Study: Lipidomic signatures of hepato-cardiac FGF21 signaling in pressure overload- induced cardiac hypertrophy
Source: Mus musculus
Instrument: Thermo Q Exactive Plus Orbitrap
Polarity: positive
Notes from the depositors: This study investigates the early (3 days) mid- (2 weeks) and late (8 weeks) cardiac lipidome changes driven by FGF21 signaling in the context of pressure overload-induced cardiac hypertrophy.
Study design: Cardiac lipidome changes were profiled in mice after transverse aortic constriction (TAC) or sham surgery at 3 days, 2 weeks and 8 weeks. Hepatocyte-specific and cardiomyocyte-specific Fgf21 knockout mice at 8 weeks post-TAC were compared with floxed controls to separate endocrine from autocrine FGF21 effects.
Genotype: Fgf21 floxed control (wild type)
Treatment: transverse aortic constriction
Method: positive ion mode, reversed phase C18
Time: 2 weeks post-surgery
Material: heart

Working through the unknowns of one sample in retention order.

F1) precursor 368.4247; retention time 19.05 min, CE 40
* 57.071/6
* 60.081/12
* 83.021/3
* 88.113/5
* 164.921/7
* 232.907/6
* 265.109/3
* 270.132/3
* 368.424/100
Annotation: Ion formula probably C25H54N+.
Peak formulas, by exact mass: m/z 57.071 C4H9+; m/z 60.081 C3H10N+; m/z 88.113 C5H14N+; m/z 368.424 C25H54N+ (precursor)
Structure candidates for C25H54N [M]+, most likely first: docosyl(trimethyl)azanium, CCCCCCCCCCCCCCCCCCCCCC[N+](C)(C)C, p=34%; other, p=66%

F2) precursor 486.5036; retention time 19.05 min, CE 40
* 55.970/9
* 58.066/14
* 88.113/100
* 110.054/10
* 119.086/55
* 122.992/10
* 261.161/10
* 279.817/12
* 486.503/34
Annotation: Formula candidates: C34H64N+ 0.75. Assuming C34H64N+: assigned ions: 119.086 C9H11+, 88.113 C5H14N+, 58.066 C3H8N+. The spectrum may be mixed.

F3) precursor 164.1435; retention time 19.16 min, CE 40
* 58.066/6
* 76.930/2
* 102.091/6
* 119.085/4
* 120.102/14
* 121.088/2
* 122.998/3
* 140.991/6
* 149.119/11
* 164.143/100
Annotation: Ion formula probably C11H18N+. Another ion of the same compound would help confirm this. The spectrum may be mixed.

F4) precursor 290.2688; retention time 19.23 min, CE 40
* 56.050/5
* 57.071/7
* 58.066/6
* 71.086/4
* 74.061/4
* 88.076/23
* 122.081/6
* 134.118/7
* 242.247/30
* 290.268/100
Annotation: Ion C16H36NO3+, likely [M+H]+ of C16H35NO3; structure open. Class: Organonitrogen compounds.
Peak formulas, by exact mass: m/z 56.050 C3H6N+; m/z 57.071 C4H9+; m/z 58.066 C3H8N+; m/z 71.086 C5H11+; m/z 74.061 C3H8NO+; m/z 88.076 C4H10NO+; m/z 122.081 C4H12NO3+ (C12H24 lost); m/z 134.118 C6H16NO2+ (C10H20O lost); m/z 290.268 C16H36NO3+ (precursor)
Structure candidates for C16H35NO3 [M+H]+, most likely first: N,N-bis(2-hydroxyethyl)dodecan-1-amine oxide, CCCCCCCCCCCC[N+]([O-])(CCO)CCO, p=49%; other, p=51%

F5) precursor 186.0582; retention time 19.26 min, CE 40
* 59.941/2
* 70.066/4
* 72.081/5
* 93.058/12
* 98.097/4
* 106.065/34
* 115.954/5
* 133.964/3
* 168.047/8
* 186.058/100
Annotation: Ion formula probably C8H12NO2S+. The call may need more than this one scan.
Peak formulas, by exact mass: m/z 70.066 C4H8N+ (C4H4O2S lost); m/z 72.081 C4H10N+ (C4H2O2S lost); m/z 93.058 C6H7N+•; m/z 98.097 C6H12N+ (C2O2S lost); m/z 106.065 C7H8N+ (CH4O2S lost); m/z 186.058 C8H12NO2S+ (precursor)

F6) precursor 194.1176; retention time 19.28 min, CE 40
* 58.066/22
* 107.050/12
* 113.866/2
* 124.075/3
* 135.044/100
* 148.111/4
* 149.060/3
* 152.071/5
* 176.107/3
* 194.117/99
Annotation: Tentatively (4-carboxyphenyl)methyl-trimethylazanium, C[N+](C)(C)Cc1ccc(C(=O)O)cc1 (C11H16NO2, [M]+).
Peak formulas, by exact mass: m/z 58.066 C3H8N+ (C8H8O2 lost); m/z 107.050 C7H7O+ (C4H9NO lost); m/z 135.044 C8H7O2+ (C3H9N lost); m/z 152.071 C8H10NO2+ (C3H6 lost); m/z 194.117 C11H16NO2+ (precursor)
Structure candidates for C11H16NO2 [M]+, most likely first: (4-carboxyphenyl)methyl-trimethylazanium, C[N+](C)(C)Cc1ccc(C(=O)O)cc1, p=57%; (3-carboxyphenyl)methyl-trimethylazanium, C[N+](C)(C)Cc1cccc(C(=O)O)c1, p=6%; other, p=37%

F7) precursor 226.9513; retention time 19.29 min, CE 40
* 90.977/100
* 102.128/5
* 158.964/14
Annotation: Likely salt cluster ion: C3HO4F3Na3+.

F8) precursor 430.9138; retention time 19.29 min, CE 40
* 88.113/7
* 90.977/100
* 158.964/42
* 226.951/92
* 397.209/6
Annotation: Likely inorganic or metal-containing ion.

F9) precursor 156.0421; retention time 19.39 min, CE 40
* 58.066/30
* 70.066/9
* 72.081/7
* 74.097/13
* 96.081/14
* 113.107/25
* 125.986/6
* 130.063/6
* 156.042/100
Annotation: Mass differences fit H3PO4 to 58.066. By mass alone: 72.081 C4H10N+, 58.066 C3H8N+.

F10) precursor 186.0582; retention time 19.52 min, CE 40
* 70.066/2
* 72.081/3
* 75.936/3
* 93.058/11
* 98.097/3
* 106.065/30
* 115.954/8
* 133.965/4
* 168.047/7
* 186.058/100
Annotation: Ion formula probably C8H12NO2S+. The call may need more than this one scan.
Peak formulas, by exact mass: m/z 70.066 C4H8N+ (C4H4O2S lost); m/z 72.081 C4H10N+ (C4H2O2S lost); m/z 93.058 C6H7N+•; m/z 98.097 C6H12N+ (C2O2S lost); m/z 106.065 C7H8N+ (CH4O2S lost); m/z 186.058 C8H12NO2S+ (precursor)

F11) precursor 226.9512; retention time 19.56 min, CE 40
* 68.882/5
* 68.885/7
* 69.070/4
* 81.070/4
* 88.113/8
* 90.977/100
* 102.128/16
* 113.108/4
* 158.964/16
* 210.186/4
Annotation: Likely salt cluster ion: C3HO4F3Na3+.
